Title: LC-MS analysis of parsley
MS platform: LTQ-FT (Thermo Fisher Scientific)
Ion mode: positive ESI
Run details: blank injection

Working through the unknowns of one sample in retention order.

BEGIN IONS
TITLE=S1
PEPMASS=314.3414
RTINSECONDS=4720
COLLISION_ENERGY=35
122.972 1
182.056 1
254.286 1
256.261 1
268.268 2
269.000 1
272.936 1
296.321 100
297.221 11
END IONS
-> Best ion formula, uncertain: C20H44NO+. This scan alone may not settle the call. Some main peaks are unassigned, so the spectrum may be mixed.

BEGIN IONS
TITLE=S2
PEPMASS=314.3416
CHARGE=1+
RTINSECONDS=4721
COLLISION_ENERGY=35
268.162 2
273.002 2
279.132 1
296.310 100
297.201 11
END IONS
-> Best ion formula, uncertain: C20H44NO+.

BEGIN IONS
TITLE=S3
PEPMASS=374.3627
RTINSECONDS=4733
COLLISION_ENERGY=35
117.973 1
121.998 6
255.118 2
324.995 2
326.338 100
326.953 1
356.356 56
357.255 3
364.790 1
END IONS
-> Best ion formula, uncertain: C22H48NO3+. This scan alone may not settle the call. Some main peaks are unassigned, so the spectrum may be mixed.

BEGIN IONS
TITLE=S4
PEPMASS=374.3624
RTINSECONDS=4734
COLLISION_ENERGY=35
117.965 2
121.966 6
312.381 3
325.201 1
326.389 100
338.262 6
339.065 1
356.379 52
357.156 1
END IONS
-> Best ion formula, uncertain: C22H48NO3+. This scan alone may not settle the call. Some main peaks are unassigned, so the spectrum may be mixed.

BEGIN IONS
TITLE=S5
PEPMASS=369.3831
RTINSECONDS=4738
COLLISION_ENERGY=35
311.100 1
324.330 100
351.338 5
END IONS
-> Best ion formula, uncertain: C23H49N2O+. Some main peaks are unassigned, so the spectrum may be mixed.

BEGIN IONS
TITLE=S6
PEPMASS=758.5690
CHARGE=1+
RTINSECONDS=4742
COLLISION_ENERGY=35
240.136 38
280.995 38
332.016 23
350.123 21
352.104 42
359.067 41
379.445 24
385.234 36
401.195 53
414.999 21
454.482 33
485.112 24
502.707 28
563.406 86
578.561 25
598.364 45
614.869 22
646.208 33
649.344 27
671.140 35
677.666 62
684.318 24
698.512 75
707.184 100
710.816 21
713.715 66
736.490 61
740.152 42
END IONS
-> Best ion formula, uncertain: C42H81NO8P+. Some main peaks are unassigned, so the spectrum may be mixed.

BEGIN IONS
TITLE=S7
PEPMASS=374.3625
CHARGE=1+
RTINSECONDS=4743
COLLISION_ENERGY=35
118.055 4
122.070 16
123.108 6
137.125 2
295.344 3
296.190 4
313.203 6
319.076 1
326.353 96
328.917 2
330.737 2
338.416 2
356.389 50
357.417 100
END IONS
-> Best ion formula, uncertain: C22H48NO3+. This scan alone may not settle the call. Some main peaks are unassigned, so the spectrum may be mixed.

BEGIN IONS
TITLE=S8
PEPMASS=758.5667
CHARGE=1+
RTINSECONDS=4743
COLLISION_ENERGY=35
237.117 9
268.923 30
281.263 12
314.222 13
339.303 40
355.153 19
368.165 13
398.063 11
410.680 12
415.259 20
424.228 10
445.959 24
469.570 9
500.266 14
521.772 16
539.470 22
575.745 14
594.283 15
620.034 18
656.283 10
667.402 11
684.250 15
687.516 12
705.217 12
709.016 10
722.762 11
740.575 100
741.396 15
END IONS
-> Best ion formula, uncertain: C42H81NO8P+. This scan alone may not settle the call. Some main peaks are unassigned, so the spectrum may be mixed.
